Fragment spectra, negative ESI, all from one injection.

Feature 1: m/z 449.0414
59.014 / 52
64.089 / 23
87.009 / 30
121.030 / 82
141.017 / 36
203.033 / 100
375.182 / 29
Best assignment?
Formula: undetermined. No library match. The spectrum may be mixed. Eluted at 26.4 min. CE 30.

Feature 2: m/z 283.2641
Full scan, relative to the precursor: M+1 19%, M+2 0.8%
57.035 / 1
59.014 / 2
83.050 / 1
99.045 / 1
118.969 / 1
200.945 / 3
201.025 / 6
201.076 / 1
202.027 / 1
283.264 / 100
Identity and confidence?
Ion C18H35O2-, likely [M-H]- of C18H36O2; structure open. Eluted at 26.4 min. CE 30.

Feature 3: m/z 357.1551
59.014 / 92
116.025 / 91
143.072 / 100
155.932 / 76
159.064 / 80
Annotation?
Tentative composition C17H25O8-. The spectrum may be mixed. Eluted at 26.4 min. CE 30.

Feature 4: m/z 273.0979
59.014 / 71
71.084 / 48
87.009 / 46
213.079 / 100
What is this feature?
Tentative composition C12H17O7-. The spectrum may be mixed. Eluted at 26.3 min. CE 30.

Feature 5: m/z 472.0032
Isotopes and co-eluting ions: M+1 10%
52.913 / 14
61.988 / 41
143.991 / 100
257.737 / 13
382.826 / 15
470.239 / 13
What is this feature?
Tentative formulas, best first: C13H14NO16S- 0.32. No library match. Eluted at 26.4 min. CE 30.

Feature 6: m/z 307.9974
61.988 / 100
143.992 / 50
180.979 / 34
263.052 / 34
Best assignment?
Reads as salt cluster ion (C6H9NO9Na3-). A better scan would help confirm this. Estimated probability 0.94. Eluted at 26.4 min. CE 30.

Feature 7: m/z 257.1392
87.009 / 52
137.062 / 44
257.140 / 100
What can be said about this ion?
Tentative composition C13H21O5-. A better scan would help confirm this. Estimated probability 0.89. The spectrum may be mixed. Eluted at 26.4 min. CE 30.
Peak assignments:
  87.009 = C3H3O3- loss of C10H18O2
  257.140 = C13H21O5- (precursor)

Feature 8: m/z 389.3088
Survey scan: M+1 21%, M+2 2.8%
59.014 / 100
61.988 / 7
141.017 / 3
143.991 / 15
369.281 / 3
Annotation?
Tentative formulas, best first: C22H45O3S- 0.53. The first would be C22H46O3S as [M-H]-. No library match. Eluted at 26.3 min. CE 30.

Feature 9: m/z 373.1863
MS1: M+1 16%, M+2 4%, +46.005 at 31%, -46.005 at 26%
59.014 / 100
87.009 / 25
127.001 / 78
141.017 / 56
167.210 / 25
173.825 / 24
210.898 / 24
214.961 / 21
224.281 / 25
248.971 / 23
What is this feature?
The ion is C18H29O8-. A better scan would help confirm this. Much of the strong signal is not assigned to this ion. Eluted at 26.4 min. CE 30.

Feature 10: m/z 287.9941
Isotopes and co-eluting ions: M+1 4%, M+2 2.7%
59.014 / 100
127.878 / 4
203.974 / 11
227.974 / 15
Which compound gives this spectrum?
Tentative composition C11H5F3NO3S-. Possibly formed in the source. Estimated probability 0.75. Eluted at 26.4 min. CE 30.
Peak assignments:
  59.014 = C2H3O2-
  203.974 = C7HF3NOS- loss of C4H4O2

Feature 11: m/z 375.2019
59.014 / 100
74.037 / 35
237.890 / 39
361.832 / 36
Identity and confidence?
Tentative composition C18H31O8-. Estimated probability 0.87. The spectrum may be mixed. Eluted at 26.3 min. CE 30.
Peak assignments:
  59.014 = C2H3O2-

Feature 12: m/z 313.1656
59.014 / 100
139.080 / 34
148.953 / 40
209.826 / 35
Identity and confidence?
Tentative composition C16H25O6-. A better scan would help confirm this. The spectrum may be mixed. Eluted at 26.3 min. CE 30.

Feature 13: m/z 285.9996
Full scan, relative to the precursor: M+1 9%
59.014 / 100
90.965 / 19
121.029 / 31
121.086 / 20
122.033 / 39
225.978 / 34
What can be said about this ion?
Neutral losses: C2H4O2 to 225.978. Formula: undetermined. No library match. Eluted at 26.3 min. CE 30.

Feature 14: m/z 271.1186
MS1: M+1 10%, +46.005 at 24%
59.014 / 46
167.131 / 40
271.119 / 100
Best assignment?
Tentative composition C13H19O6-. A better scan would help confirm this. Estimated probability 0.88. Eluted at 26.3 min. CE 30.
Peak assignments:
  59.014 = C2H3O2-
  271.119 = C13H19O6- (precursor)

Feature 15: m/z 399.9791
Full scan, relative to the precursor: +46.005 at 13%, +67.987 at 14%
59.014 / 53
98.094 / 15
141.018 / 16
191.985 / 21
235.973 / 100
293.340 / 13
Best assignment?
Reads as salt cluster ion (C8H14NO10PNa2K-). Estimated probability 0.83. Eluted at 26.3 min. CE 30.

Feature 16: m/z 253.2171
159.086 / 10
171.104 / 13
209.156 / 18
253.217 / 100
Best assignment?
Ion C16H29O2-, likely [M-H]- of C16H30O2; structure open. The spectrum may be mixed. Eluted at 26.4 min. CE 30.

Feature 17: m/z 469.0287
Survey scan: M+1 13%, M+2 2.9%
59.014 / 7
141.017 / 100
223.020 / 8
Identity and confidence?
Reads as salt cluster ion (C12H18O12Na5-). Estimated probability 0.92. Eluted at 26.4 min. CE 30.

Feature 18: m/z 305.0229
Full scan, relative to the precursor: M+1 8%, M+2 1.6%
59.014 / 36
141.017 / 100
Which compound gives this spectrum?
Reads as salt cluster ion (C8H12O8Na3-). Estimated probability 0.97. Eluted at 26.4 min. CE 30.

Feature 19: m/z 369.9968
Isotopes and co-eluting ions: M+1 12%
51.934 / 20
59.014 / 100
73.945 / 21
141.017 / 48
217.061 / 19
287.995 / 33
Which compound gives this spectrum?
Tentatively Batabulin, COc1ccc(NS(=O)(=O)c2c(F)c(F)c(F)c(F)c2F)cc1F (C13H7F6NO3S, [M-H]-). A better scan would help confirm this. Estimated probability 0.60. Eluted at 26.4 min. CE 30.
Peak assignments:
  59.014 = C2H3O2-
  287.995 = C11H5F3NO3S- loss of C2HF3
Chance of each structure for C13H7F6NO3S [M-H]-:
  Batabulin, COc1ccc(NS(=O)(=O)c2c(F)c(F)c(F)c(F)c2F)cc1F, p=60%
  not listed, p=40%

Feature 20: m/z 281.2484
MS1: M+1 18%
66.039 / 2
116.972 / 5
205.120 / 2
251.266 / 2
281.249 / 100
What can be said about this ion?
Tentative composition C18H33O2-. A better scan would help confirm this. Eluted at 26.4 min. CE 30.

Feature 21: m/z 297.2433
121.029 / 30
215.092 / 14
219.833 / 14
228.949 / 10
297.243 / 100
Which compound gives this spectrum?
Tentative composition C18H33O3-. A better scan would help confirm this. The spectrum may be mixed. Eluted at 26.3 min. CE 30.

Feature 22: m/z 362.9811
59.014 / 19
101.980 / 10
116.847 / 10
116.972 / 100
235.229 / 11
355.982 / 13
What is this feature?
Reads as inorganic or metal-containing ion. Estimated probability 0.65. The spectrum may be mixed. Eluted at 26.3 min. CE 30.

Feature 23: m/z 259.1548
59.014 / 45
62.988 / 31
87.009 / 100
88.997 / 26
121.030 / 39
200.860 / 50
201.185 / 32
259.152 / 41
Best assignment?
Tentative composition C13H23O5-. Estimated probability 0.81. The spectrum may be mixed. Eluted at 26.3 min. CE 30.
Peak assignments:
  59.014 = C2H3O2-
  87.009 = C3H3O3- loss of C10H20O2
  121.030 = C7H5O2- loss of C6H18O3
  259.152 = C13H23O5- (precursor)

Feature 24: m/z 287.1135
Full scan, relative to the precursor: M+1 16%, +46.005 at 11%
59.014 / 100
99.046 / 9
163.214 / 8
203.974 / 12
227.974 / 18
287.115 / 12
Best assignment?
Tentative composition C13H19O7-. Estimated probability 0.56. Eluted at 26.4 min. CE 30.
Peak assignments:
  59.014 = C2H3O2-
  99.046 = C5H7O2- loss of C8H12O5
  287.115 = C13H19O7- (precursor)

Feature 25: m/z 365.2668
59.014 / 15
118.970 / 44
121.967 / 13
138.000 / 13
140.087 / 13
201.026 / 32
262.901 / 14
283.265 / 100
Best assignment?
Tentative composition C20H38NaO4-. Another ion of the same compound would help confirm this. Much of the strong signal is not assigned to this ion. The spectrum may be mixed. Eluted at 26.3 min. CE 30.

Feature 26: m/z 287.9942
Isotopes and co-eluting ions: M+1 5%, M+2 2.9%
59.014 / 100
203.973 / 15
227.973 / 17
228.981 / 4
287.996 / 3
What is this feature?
Neutral losses: C2H4O2 to 227.973. Tentative formulas, best first: C8H8N3O5P2- 0.70; C6H11NO8PS- 0.22. The first would be C8H9N3O5P2 as [M-H]-. If C8H8N3O5P2-: assigned ions: 227.973 C6H4N3O3P2-, 203.973 C4H4N3O3P2-, 59.014 C2H3O2-. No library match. Eluted at 26.3 min. CE 30.

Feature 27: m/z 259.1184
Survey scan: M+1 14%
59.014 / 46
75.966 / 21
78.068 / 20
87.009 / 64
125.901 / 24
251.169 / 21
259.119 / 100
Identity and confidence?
Tentative composition C12H19O6-. Estimated probability 0.89. Eluted at 26.4 min. CE 30.
Peak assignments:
  59.014 = C2H3O2-
  87.009 = C3H3O3- loss of C9H16O3
  259.119 = C12H19O6- (precursor)
Chance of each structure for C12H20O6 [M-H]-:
  8-[(2S,4S)-2,4-dihydroxy-3-oxooxolan-2-yl]octanoic acid, O=C(O)CCCCCCCC1(O)OCC(O)C1=O, p=12%
  CC(=O)OCCCC(O)CC1CC(O)CC(=O)O1, p=6%
  not listed, p=82%

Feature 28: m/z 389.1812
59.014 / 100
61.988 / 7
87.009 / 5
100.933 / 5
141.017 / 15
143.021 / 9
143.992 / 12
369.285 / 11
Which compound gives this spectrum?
Tentative composition C18H29O9-. A better scan would help confirm this. Estimated probability 0.87. The spectrum may be mixed. Eluted at 26.4 min. CE 30.
Peak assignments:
  59.014 = C2H3O2-
  87.009 = C3H3O3-

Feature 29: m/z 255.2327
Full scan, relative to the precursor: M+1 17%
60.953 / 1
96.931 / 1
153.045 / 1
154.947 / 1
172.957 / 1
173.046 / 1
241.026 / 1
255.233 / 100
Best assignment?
Tentative composition C16H31O2-. Eluted at 26.4 min. CE 30.

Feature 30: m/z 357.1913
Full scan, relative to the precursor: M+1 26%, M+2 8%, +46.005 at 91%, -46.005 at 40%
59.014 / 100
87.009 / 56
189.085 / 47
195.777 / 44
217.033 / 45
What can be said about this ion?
Tentative composition C18H29O7-. Estimated probability 0.90. Eluted at 26.3 min. CE 30.
Peak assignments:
  59.014 = C2H3O2-
  87.009 = C3H3O3-

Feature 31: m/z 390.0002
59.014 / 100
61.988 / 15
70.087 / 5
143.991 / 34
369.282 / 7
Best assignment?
Reads as salt cluster ion (C8H12NO11Na4-). Estimated probability 0.97. The spectrum may be mixed. Eluted at 26.4 min. CE 30.

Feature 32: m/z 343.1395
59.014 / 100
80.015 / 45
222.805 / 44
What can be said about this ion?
Tentative composition C16H23O8-. Estimated probability 0.64. The spectrum may be mixed. Eluted at 26.4 min. CE 30.
Peak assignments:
  59.014 = C2H3O2-

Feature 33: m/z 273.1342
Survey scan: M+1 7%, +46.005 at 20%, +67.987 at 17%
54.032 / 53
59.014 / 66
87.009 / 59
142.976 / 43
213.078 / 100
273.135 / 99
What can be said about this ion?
The ion is C13H21O6-. A better scan would help confirm this. Eluted at 26.3 min. CE 30.

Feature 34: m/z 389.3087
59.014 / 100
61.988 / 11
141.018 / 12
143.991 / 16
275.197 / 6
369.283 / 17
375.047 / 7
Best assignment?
Tentative formulas, best first: C22H45O3S- 0.38. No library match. The spectrum may be mixed. Eluted at 26.4 min. CE 30.

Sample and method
Source: Caenorhabditis elegans
MS platform: Thermo Orbitrap ID-X Tribrid
This injection: material: whole worms (day 1 adults); time: day 1 adult; genotype: osm-8(dr170) mutant; method: negative mode lipidomics, C18; medium: NGM plates with OP50, 51 mM NaCl; sample source: C.Elegans tissue
Dataset: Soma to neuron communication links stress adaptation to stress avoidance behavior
